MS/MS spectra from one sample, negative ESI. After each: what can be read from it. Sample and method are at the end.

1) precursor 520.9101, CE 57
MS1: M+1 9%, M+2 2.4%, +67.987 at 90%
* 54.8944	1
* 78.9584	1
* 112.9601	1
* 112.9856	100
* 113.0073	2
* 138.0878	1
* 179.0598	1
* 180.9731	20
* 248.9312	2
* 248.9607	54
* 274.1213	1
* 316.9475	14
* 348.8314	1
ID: Reads as inorganic or metal-containing ion. Observed at 447 s.

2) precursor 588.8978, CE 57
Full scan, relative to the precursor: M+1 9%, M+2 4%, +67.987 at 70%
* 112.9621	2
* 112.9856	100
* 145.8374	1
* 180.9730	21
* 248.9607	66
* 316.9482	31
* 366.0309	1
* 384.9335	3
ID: Reads as inorganic or metal-containing ion. Observed at 447 s.

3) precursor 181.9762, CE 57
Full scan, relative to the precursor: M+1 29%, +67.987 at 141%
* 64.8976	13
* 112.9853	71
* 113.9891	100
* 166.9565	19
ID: Reads as inorganic or metal-containing ion. Observed at 449 s.

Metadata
Source: Homo sapiens; Rickettsia parkeri
Mass spectrometer: Thermo Q Exactive HF hybrid Orbitrap
Preparation in this study: Cells washed in PBS, scraped, extracted in ice-cold methanol with internal lipid standards; HILIC metabolomics and lipidomics on Q Exactive HF, positive and negative mode separately, full MS-ddMS2.
Time: 4 days
Treatment: Rickettsia parkeri infection
Material: A549 cells
Strain: A549
Sample metadata: genotype: Rickettsia parkeri & human
Project: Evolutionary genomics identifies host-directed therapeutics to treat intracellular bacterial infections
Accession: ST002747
